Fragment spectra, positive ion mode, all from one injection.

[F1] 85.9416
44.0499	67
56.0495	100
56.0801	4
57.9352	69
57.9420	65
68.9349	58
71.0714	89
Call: No formula scored well. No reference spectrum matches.

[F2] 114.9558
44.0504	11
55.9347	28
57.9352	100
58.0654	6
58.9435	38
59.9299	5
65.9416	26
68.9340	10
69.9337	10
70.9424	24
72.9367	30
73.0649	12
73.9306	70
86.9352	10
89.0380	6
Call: Reads as inorganic or metal-containing ion. (p = 0.80).

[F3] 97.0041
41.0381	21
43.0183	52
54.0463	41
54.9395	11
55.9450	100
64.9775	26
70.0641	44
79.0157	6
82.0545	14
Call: Neutral losses: CH4O to 64.9775. No formula scored well. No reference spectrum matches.

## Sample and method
Sample origin: Homo sapiens
MS platform: 6545 Q-TOF LC/MS
Title: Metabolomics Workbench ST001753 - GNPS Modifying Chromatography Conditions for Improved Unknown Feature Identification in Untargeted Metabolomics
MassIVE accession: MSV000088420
